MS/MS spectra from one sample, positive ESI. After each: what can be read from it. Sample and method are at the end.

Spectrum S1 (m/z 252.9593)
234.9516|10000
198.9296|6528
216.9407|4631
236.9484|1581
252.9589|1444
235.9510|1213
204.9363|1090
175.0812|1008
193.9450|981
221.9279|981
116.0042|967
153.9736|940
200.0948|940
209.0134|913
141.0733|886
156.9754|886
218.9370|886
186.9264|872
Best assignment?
Likely inorganic or metal-containing ion. (p = 0.65). tR 1.0 min.

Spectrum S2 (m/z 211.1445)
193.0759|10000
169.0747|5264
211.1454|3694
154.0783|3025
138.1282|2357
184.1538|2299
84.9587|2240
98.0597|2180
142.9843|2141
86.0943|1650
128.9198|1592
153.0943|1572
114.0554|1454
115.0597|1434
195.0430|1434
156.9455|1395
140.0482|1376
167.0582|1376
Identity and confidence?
Ion formula probably C11H19N2O2+. Some main peaks are unassigned, so the spectrum may be mixed. tR 2.7 min.

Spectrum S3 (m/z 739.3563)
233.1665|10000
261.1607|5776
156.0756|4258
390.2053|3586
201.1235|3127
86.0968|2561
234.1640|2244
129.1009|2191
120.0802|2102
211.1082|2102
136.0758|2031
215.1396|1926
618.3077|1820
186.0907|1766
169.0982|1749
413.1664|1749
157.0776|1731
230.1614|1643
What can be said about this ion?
By mass alone: 136.0758 C8H10NO+, 120.0802 C8H10N+, 86.0968 C5H12N+. Formula: undetermined. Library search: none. tR 3.7 min.

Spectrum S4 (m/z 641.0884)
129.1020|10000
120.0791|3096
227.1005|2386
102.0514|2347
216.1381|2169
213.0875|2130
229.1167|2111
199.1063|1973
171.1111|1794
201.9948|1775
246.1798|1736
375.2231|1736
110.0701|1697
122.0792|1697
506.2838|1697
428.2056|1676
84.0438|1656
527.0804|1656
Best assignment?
By mass alone: 84.0438 C4H6NO+. Formula: undetermined. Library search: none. tR 3.9 min.

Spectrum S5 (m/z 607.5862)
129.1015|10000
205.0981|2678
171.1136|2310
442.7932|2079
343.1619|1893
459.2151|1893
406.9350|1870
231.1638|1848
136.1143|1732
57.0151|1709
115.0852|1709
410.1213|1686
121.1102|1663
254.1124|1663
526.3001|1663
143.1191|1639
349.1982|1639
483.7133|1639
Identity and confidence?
Formula: undetermined. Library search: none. tR 4.2 min.

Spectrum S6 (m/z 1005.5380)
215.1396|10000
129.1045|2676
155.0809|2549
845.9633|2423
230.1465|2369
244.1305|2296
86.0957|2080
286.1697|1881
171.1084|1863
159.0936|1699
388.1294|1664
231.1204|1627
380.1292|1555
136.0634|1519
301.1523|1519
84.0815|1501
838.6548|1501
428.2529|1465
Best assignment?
By mass alone: 86.0957 C5H12N+, 84.0815 C5H10N+. Formula: undetermined. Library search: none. tR 6.0 min.

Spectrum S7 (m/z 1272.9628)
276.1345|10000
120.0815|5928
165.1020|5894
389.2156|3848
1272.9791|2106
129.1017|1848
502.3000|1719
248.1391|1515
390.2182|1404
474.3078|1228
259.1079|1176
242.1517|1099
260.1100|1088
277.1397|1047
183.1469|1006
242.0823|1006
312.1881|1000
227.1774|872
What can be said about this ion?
By mass alone: 120.0815 C8H10N+. Formula: undetermined. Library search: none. tR 6.1 min.

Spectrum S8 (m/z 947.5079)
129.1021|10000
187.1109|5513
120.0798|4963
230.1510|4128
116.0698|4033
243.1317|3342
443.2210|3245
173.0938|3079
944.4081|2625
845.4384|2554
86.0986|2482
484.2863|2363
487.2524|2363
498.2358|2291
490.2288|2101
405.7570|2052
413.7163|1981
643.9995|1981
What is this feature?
By mass alone: 120.0798 C8H10N+, 116.0698 C5H10NO2+. Formula: undetermined. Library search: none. tR 6.4 min.

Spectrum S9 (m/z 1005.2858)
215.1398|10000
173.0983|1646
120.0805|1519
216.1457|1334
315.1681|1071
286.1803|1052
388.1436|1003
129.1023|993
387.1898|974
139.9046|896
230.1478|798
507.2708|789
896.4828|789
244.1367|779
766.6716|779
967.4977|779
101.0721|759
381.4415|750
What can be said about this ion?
By mass alone: 129.1023 C6H13N2O+, 120.0805 C8H10N+. Formula: undetermined. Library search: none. tR 6.8 min.

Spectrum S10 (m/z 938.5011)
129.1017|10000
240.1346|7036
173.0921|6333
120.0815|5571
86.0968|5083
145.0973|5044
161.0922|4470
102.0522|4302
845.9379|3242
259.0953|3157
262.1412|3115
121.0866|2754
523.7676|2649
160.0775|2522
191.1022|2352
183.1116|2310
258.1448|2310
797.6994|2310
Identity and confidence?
By mass alone: 120.0815 C8H10N+, 86.0968 C5H12N+. Formula: undetermined. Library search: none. tR 6.9 min.

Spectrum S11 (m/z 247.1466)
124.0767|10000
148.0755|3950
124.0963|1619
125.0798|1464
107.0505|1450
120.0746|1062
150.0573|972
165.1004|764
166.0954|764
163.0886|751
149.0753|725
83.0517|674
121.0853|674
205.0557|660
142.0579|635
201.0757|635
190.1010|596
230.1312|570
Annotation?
Possibly a dimer of the ion at 124.0767. Formula: undetermined. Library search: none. tR 9.8 min.

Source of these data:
MS platform: maXis
Study design: Bacterial isolates from the International Space Station were extracted with 50% methanol and profiled by C18 LC-MS/MS in positive mode. The study pairs metabolomic data with metagenomes of each isolate. Runs include isolate samples, solvent and resuspension buffer blanks.
Sample metadata: run type: blank; method: C18 reversed phase, positive mode, maXis Impact
Data set: Metabolome vs Metagenome Project
Keywords: Bacteria, ISS
